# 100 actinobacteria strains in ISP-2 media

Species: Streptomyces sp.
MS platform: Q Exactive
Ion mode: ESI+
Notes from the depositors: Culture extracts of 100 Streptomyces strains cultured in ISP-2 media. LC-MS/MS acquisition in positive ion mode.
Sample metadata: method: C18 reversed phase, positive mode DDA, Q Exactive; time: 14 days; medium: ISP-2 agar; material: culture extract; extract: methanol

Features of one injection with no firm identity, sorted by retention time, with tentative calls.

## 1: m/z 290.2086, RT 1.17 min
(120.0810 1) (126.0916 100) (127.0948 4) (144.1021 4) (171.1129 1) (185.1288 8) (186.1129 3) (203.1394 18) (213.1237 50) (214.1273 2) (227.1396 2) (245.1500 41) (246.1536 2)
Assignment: Mass differences fit C2H7N to 245.1500. By mass alone: 126.0916 C7H12NO+. Formula: undetermined. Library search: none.

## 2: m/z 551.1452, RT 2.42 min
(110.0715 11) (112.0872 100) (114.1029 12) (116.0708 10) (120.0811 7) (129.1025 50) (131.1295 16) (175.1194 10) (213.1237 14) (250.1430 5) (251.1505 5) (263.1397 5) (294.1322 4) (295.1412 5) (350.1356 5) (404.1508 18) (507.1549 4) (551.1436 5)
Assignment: By mass alone: 131.1295 C5H15N4+, 129.1025 C6H13N2O+, 120.0811 C8H10N+, 116.0708 C5H10NO2+. Formula: undetermined. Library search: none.

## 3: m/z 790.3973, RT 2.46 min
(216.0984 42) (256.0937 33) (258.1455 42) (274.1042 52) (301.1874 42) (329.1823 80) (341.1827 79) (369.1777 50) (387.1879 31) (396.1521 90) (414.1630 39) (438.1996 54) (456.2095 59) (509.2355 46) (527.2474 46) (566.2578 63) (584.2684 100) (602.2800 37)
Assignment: Formula: undetermined. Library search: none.

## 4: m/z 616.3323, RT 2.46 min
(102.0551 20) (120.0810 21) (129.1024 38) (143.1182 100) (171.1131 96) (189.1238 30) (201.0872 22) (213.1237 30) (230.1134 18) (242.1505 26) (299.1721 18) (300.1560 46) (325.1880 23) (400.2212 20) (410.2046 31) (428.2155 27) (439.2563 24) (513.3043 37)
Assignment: By mass alone: 143.1182 C7H15N2O+, 129.1024 C6H13N2O+, 120.0810 C8H10N+, 102.0551 C4H8NO2+. Formula: undetermined. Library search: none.

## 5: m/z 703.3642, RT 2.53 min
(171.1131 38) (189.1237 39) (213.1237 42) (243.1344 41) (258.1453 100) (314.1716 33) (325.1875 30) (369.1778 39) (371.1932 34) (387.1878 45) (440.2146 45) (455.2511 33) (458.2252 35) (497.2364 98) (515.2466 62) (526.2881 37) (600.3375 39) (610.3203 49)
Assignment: Formula: undetermined. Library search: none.

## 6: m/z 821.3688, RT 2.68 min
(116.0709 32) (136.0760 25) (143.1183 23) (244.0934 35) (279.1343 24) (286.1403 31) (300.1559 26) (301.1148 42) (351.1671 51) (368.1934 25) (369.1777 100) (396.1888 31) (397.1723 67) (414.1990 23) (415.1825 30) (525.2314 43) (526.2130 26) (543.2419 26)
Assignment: By mass alone: 143.1183 C7H15N2O+, 136.0760 C8H10NO+, 116.0709 C5H10NO2+. Formula: undetermined. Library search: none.

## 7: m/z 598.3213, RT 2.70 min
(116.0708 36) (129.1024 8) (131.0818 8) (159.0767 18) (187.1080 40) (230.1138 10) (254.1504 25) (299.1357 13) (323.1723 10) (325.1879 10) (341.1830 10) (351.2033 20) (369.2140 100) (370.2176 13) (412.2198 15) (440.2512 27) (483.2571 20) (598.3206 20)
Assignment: By mass alone: 129.1024 C6H13N2O+, 116.0708 C5H10NO2+. Formula: undetermined. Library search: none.

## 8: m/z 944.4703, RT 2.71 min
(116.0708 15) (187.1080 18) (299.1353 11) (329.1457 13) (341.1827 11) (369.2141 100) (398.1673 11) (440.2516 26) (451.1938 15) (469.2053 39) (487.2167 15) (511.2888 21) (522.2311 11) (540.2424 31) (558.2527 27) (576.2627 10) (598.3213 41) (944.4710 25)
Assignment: By mass alone: 116.0708 C5H10NO2+. Formula: undetermined. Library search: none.

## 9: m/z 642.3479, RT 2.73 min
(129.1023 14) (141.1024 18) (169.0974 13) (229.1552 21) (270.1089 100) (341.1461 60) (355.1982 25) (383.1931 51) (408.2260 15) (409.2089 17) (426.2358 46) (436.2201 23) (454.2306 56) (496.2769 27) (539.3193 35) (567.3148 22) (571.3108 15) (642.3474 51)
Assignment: Mass differences fit C2H5NO2 to 567.3148. By mass alone: 141.1024 C7H13N2O+, 129.1023 C6H13N2O+. Formula: undetermined. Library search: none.

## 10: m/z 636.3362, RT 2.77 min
(120.0809 16) [C8H10N+] (129.1024 44) [C6H13N2O+] (157.0976 13) [C7H13N2O2+] (159.0768 31) [C6H11N2O3+] (166.0866 50) [C9H12NO2+] (186.1242 13) [C8H16N3O2+] (201.1238 15) [C9H17N2O3+] (214.1190 73) [C9H16N3O3+] (223.1083 20) [C11H15N2O3+] (285.1926 100) [C13H25N4O3+] (297.1562 50) [C13H21N4O4+] (313.1873 22) (314.1714 29) (315.1656 24) (324.1560 42) (351.2034 18) [C17H27N4O4+] (354.1778 18) (396.2250 20)
Assignment: Ion formula probably C29H46N7O9+. Confidence 0.58.
Possible structures for C29H45N7O9 [M+H]+ (probability): CC(N)C(=O)NC(C)C(=O)NC(C)C(=O)NC(C(=O)NCC(=O)NC(Cc1ccccc1)C(=O)NC(C(=O)O)C(C)C)C(C)O, p=0.19 | something else, p=0.81

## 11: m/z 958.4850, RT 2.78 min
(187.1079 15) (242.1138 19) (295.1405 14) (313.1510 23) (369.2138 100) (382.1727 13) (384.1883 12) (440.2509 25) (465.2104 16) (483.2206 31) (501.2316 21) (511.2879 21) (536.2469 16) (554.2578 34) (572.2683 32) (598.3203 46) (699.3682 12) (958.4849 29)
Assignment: Formula: undetermined. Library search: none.

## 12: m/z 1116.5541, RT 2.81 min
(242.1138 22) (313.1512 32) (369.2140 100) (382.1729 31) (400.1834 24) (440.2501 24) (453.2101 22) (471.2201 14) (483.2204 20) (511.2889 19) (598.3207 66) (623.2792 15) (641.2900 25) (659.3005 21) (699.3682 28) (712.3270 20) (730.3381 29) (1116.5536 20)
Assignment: Formula: undetermined. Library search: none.

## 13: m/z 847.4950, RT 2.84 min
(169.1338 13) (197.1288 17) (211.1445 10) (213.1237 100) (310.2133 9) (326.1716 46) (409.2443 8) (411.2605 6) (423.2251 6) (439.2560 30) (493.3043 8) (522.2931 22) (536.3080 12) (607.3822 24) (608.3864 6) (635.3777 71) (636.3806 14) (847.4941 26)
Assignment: By mass alone: 169.1338 C9H17N2O+. Formula: undetermined. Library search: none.

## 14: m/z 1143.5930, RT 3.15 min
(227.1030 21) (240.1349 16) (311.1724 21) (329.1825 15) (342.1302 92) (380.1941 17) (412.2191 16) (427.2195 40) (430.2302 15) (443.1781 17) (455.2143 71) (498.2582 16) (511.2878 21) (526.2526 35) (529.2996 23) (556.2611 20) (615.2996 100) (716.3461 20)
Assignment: Formula: undetermined. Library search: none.

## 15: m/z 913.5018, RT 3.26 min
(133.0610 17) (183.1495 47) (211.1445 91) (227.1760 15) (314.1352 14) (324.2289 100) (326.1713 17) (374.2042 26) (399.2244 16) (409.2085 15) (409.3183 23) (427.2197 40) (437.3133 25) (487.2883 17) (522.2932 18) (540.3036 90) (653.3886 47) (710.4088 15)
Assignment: Formula: undetermined. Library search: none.
